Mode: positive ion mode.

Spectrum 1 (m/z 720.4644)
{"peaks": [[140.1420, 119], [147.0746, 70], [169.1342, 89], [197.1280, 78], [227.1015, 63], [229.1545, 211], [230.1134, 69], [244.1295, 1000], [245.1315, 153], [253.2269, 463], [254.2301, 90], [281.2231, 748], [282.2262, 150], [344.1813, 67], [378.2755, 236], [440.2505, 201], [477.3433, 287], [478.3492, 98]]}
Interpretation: Small ions: 147.0746 C5H11N2O3+, 140.1420 C9H18N+. Formula: undetermined. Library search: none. Eluted at 5.4 min.

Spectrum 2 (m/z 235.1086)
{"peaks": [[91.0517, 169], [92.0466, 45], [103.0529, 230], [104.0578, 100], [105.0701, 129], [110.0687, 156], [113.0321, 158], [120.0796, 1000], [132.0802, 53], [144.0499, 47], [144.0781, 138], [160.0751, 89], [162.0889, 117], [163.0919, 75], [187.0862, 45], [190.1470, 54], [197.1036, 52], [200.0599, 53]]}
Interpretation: Ion C12H15N2O3+, likely [M+H]+ of C12H14N2O3; structure open. (p = 0.84). Eluted at 1.2 min.
Assigned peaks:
  103.0529 = C8H7+
  105.0701 = C8H9+
  120.0796 = C8H10N+
  132.0802 = C9H10N+
  160.0751 = C10H10NO+ (C2H5NO2 lost)
  187.0862 = C11H11N2O+ (CH4O2 lost)

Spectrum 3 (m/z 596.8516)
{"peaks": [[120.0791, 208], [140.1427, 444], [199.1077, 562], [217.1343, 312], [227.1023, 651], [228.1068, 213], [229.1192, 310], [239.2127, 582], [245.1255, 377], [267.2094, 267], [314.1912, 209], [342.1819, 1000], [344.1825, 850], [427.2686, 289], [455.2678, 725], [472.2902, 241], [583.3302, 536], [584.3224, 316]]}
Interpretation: Small ions: 140.1427 C9H18N+. Formula: undetermined. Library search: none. Eluted at 6.0 min.

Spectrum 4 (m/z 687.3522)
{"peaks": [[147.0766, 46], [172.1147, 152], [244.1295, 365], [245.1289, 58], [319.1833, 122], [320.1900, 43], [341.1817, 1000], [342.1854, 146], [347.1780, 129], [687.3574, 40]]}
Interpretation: Tentative composition C34H51N6O7S+. (p = 0.61). Eluted at 5.4 min.
Assigned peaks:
  147.0766 = C5H11N2O3+
  172.1147 = C9H18NS+
  687.3574 = precursor

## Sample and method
Source: Staphylococcus aureus
MS platform: impact
Study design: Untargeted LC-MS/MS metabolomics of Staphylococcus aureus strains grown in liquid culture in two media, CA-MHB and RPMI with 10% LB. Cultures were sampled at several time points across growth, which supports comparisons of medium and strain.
Medium: CA-MHB
Strain: D712
Time: 5.25 h
Method: positive polarity, MS2
Title: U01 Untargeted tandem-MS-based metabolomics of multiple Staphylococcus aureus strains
